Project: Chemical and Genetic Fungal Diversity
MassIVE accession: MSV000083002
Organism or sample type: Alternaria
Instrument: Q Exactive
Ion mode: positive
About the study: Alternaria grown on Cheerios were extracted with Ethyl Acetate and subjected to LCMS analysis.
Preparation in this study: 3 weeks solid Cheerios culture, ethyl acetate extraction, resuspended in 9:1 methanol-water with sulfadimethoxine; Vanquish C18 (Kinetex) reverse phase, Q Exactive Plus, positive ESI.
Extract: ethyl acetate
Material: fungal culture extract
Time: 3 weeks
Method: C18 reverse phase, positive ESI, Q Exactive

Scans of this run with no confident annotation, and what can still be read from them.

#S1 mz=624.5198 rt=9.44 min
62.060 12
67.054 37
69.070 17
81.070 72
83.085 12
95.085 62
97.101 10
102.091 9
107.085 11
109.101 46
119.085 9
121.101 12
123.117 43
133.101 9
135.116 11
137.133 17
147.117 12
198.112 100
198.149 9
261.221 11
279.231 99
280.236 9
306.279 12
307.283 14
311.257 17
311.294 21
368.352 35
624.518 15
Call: Ranked ion formulas (unconfirmed): C37H70NO6+ (score 0.59, explains 96%). If C37H70NO6+: main product ions: 368.352 C23H46NO2+, 311.294 C20H39O2+, 311.257 C19H35O3+, 306.279 C20H36NO+, 279.231 C18H31O2+, 261.221 C18H29O+, 198.149 C11H20NO2+, 198.112 C10H16NO3+, 147.117 C11H15+, 137.133 C10H17+, 135.116 C10H15+, 133.101 C10H13+, 123.117 C9H15+, 121.101 C9H13+, 119.085 C9H11+, 109.101 C8H13+, 107.085 C8H11+, 97.101 C7H13+, 95.085 C7H11+, 83.085 C6H11+, 81.070 C6H9+, 69.070 C5H9+, 67.054 C5H7+. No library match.

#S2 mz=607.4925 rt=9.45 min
58.065 9
67.054 53 C5H7+
69.070 14 C5H9+
81.070 83 C6H9+
83.085 12 C6H11+
93.070 9 C7H9+
95.085 76 C7H11+
97.101 9 C7H13+
100.112 9
107.085 9 C8H11+
109.101 52 C8H13+
114.055 25
121.101 14 C9H13+
123.117 38 C9H15+
133.101 8 C10H13+
135.117 10 C10H15+
137.132 20 C10H17+
147.117 8 C11H15+
157.097 16
173.132 9 C13H17+
194.117 42
243.210 9 C18H27+
261.221 11 C18H29O+
279.231 100 C18H31O2+
280.235 10
311.258 19 C19H35O3+
453.306 33
481.301 34
Call: Tentative composition C37H67O6+.

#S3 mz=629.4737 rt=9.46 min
81.070 2 C6H9+
337.273 2 C21H37O3+
351.250 47 C19H36NaO4+
352.253 5
629.474 100 precursor
Call: Tentative composition C37H66NaO6+.

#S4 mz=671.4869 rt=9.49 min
57.070 3 C4H9+
67.054 4 C5H7+
69.070 3 C5H9+
81.070 5 C6H9+
83.085 4 C6H11+
95.085 6 C7H11+
97.101 4 C7H13+
109.101 6 C8H13+
119.085 19 C9H11+
125.096 3 C8H13O+
133.101 3 C10H13+
227.127 5 C12H19O4+
237.075 4 C12H13O5+
247.096 3 C14H15O4+
255.086 3 C12H15O6+
295.226 5 C18H31O3+
321.097 5
323.257 5 C20H35O3+
331.153 3 C19H23O5+
333.169 4 C19H25O5+
333.204 7 C18H30NaO4+
335.219 27 C18H32NaO4+
337.273 3 C21H37O3+
377.159 4
391.245 7 C21H36NaO5+
399.236 3 C21H35O7+
507.295 5
671.484 100 precursor
Call: Tentative composition C39H68NaO7+. This scan alone may not settle the call.

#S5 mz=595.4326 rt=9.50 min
95.085 3 C7H11+
114.055 6
170.154 4
194.117 7
278.219 3
317.208 75 C18H30NaO3+
318.212 8
412.157 4
451.115 9
454.309 3
482.303 4
595.430 100 precursor
Call: Tentative composition C36H60NaO5+. Another ion of the same compound would help confirm this.

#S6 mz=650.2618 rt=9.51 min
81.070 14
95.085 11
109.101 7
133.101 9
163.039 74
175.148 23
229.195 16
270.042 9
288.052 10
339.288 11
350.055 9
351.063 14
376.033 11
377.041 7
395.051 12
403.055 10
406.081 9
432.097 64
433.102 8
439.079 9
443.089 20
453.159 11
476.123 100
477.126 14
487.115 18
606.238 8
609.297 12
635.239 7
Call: By mass alone: 133.101 C10H13+, 109.101 C8H13+, 95.085 C7H11+, 81.070 C6H9+. Formula: undetermined. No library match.

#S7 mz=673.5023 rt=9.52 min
81.070 2 C6H9+
95.085 2 C7H11+
109.101 2 C8H13+
193.086 4 C11H13O3+
199.132 3 C11H19O3+
203.106 3 C13H15O2+
231.101 5 C14H15O3+
237.076 2 C12H13O5+
239.091 9 C12H15O5+
249.112 4 C14H17O4+
257.102 6 C12H17O6+
277.107 5 C15H17O5+
295.117 2 C15H19O6+
305.174 5 C18H25O4+
309.278 3 C20H37O2+
313.164 2 C16H25O6+
321.095 3
323.112 5
333.169 5 C19H25O5+
335.219 4 C18H32NaO4+
336.222 3
337.235 18 C18H34NaO4+
341.122 3
393.260 6 C21H38NaO5+
397.185 4
407.242 4 C23H35O6+
453.247 3
673.498 100 precursor
Call: Tentative composition C39H70NaO7+.

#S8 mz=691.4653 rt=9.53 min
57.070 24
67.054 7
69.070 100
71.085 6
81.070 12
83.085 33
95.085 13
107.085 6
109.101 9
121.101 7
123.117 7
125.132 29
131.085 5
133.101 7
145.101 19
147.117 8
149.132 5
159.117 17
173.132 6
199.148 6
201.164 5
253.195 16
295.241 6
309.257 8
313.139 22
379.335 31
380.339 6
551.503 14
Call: By mass alone: 173.132 C13H17+, 159.117 C12H15+, 147.117 C11H15+, 145.101 C11H13+, 133.101 C10H13+, 131.085 C10H11+, 125.132 C9H17+, 123.117 C9H15+, 121.101 C9H13+, 109.101 C8H13+, 107.085 C8H11+, 95.085 C7H11+, 83.085 C6H11+, 81.070 C6H9+, 71.085 C5H11+, 69.070 C5H9+, 67.054 C5H7+, 57.070 C4H9+. Formula: undetermined. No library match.

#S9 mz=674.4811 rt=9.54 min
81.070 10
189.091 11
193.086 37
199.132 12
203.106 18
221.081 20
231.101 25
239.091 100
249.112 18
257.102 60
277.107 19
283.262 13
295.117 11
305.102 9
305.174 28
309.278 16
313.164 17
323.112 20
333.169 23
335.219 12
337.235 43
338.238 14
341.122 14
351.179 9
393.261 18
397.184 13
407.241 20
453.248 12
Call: By mass alone: 81.070 C6H9+. Formula: undetermined. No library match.

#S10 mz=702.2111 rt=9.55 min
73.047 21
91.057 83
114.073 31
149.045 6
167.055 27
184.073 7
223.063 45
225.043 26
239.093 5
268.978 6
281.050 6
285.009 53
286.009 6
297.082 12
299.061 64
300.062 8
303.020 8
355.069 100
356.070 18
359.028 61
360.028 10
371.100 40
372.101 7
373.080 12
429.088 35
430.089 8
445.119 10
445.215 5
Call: Likely siloxane background ion.

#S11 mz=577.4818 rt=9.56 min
55.054 22 C4H7+
57.070 35 C4H9+
59.049 29 C3H7O+
67.054 56 C5H7+
69.070 53 C5H9+
71.085 27 C5H11+
81.070 95 C6H9+
83.085 51 C6H11+
85.101 15 C6H13+
93.070 17 C7H9+
95.085 100 C7H11+
97.101 48 C7H13+
107.085 19 C8H11+
109.101 66 C8H13+
111.117 22 C8H15+
119.085 11 C9H11+
121.101 25 C9H13+
123.117 46 C9H15+
133.101 17 C10H13+
135.117 20 C10H15+
137.132 17 C10H17+
147.117 13 C11H15+
149.132 16 C11H17+
161.132 14 C12H17+
163.148 10 C12H19+
245.226 20 C18H29+
263.236 22 C18H31O+
279.231 44 C18H31O2+
Call: Tentative composition C36H65O5+. Likely class: Glycerolipids. This scan alone may not settle the call.

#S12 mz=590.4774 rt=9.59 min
55.054 6 C4H7+
67.054 11 C5H7+
79.054 7 C6H7+
81.070 13 C6H9+
83.085 7 C6H11+
93.070 8 C7H9+
95.085 11 C7H11+
97.101 6 C7H13+
105.070 6 C8H9+
107.049 6 C7H7O+
107.085 13 C8H11+
109.101 10 C8H13+
119.085 8 C9H11+
121.101 8 C9H13+
125.096 8 C8H13O+
133.101 10 C10H13+
147.117 9 C11H15+
149.096 18 C10H13O+
159.117 5 C12H15+
161.132 5 C12H17+
189.112 12 C9H17O4+
213.075 9 C10H13O5+
214.079 6
257.190 8 C18H25O+
275.200 100 C18H27O2+
276.203 10
277.216 7 C18H29O2+
293.211 45 C18H29O3+
Call: Ion C36H64NO5+, likely [M+NH4]+ of C36H60O5; structure open. This scan alone may not settle the call.

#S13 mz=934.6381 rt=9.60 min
83.049 30 C5H7O+
107.049 23 C7H7O+ hydroxybenzyl
149.059 20 C9H9O2+
159.080 5 C11H11O+
163.111 55 C11H15O+
205.122 8 C13H17O2+
219.174 55 C15H23O+ (piece *Cc1cc(C(C)(C)C)c(O)c(C(C)(C)C)c1)
267.122 7 C14H19O5+
309.132 5 C16H21O6+
365.194 6 C20H29O6+
415.174 100 C23H27O7+
416.177 10
471.236 73 C27H35O7+
472.240 9
527.299 74 C31H43O7+
528.302 10
563.225 23
581.236 21 C32H37O10+
583.361 10 C35H51O7+
619.287 19
637.298 23 C36H45O10+
639.423 6 C39H59O7+
675.349 20
693.360 14 C40H53O10+
731.412 18
749.422 4
Call: Likely CC(C)(C)c1cc(CCC(=O)OCC(CO)(COC(=O)CCc2cc(C(C)(C)C)c(O)c(C(C)(C)C)c2)COC(=O)CCc2cc(C(C)(C)C)c(O)c(C(C)(C)C)c2)cc(C(C)(C)C)c1O (C56H84O10, [M+NH4]+).
Chance of each structure for C56H84O10 [M+NH4]+: CC(C)(C)c1cc(CCC(=O)OCC(CO)(COC(=O)CCc2cc(C(C)(C)C)c(O)c(C(C)(C)C)c2)COC(=O)CCc2cc(C(C)(C)C)c(O)c(C(C)(C)C)c2)cc(C(C)(C)C)c1O (75%); none of these (25%)

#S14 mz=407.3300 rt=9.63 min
57.070 22 C4H9+
67.054 7 C5H7+
69.070 100 C5H9+
81.070 14 C6H9+
83.085 33 C6H11+
95.085 11 C7H11+
107.085 7 C8H11+
109.101 12 C8H13+
125.132 11 C9H17+
154.050 94
155.085 29 C12H11+
157.101 28 C12H13+
168.065 9
183.117 8 C14H15+
195.116 19 C15H15+
197.132 16 C15H17+
209.132 21 C16H17+
210.112 68
211.116 9
221.132 11 C17H17+
249.163 15 C19H21+
251.179 70 C19H23+
252.183 8
305.225 7 C23H29+
366.373 11
375.304 25 C28H39+ (CH4O lost)
376.306 7
407.332 20 precursor
Call: Tentative composition C29H43O+.
Chance of each structure for C29H46O3 [M+H-2H2O]+: COC1C=C2C(=CCC3(C)C2CCC3C(C)C=CC(C)C(C)C)C2(C)CCC(O)CC12O (17%); none of these (83%)

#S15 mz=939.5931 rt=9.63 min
67.054 1 C5H7+
81.070 1 C6H9+
83.049 1 C5H7O+
95.085 1 C7H11+
109.101 1 C8H13+
163.111 1 C11H15O+
164.115 1
199.133 7 C11H19O3+
213.148 3 C12H21O3+
219.174 11 C15H23O+
220.178 1
301.178 1 C19H25O3+
309.278 4 C20H37O2+
311.294 6 C20H39O2+
416.178 1
417.177 1
418.182 1
473.242 1
528.303 1
529.304 1
530.310 1
539.317 2 C27H48NaO9+
631.394 1 C38H56NaO6+
658.349 1
661.405 4 C39H58NaO7+
662.408 1
684.363 1
939.593 100 precursor
Call: [M+Na]+ of C56H84O10; best candidate, uncertain: CC(C)(C)c1cc(CCC(=O)OCC(CO)(COC(=O)CCc2cc(C(C)(C)C)c(O)c(C(C)(C)C)c2)COC(=O)CCc2cc(C(C)(C)C)c(O)c(C(C)(C)C)c2)cc(C(C)(C)C)c1O.
Chance of each structure for C56H84O10 [M+Na]+: CC(C)(C)c1cc(CCC(=O)OCC(CO)(COC(=O)CCc2cc(C(C)(C)C)c(O)c(C(C)(C)C)c2)COC(=O)CCc2cc(C(C)(C)C)c(O)c(C(C)(C)C)c2)cc(C(C)(C)C)c1O (55%); none of these (45%)

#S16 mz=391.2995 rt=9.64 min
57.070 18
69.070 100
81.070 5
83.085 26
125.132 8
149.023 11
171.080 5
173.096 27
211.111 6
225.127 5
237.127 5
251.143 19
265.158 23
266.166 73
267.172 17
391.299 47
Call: By mass alone: 125.132 C9H17+, 83.085 C6H11+, 69.070 C5H9+, 57.070 C4H9+. Ranked ion formulas (unconfirmed): C28H39O+ (score 0.43, explains 87%). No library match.

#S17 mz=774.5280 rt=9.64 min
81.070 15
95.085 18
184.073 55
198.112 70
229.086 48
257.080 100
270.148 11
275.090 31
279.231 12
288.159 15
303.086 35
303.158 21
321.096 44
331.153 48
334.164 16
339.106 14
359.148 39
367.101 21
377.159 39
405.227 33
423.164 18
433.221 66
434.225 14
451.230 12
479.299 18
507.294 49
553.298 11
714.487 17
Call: By mass alone: 95.085 C7H11+, 81.070 C6H9+. Formula: undetermined. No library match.

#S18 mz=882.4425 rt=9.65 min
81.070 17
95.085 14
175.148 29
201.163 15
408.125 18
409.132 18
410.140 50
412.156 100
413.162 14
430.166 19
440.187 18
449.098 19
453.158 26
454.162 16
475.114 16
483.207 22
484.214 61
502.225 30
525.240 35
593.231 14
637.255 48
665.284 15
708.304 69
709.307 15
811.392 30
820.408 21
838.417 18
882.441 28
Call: By mass alone: 95.085 C7H11+, 81.070 C6H9+. Formula: undetermined. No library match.

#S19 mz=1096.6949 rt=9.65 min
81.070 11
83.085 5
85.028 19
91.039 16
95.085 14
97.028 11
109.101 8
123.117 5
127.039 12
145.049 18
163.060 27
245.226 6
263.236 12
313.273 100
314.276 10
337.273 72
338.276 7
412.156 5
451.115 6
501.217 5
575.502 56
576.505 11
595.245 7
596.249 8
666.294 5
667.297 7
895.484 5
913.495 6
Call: By mass alone: 163.060 C6H11O5+, 145.049 C6H9O4+, 127.039 C6H7O3+, 109.101 C8H13+, 97.028 C5H5O2+, 95.085 C7H11+, 91.039 C3H7O3+, 85.028 C4H5O2+, 83.085 C6H11+, 81.070 C6H9+. Formula: undetermined. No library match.
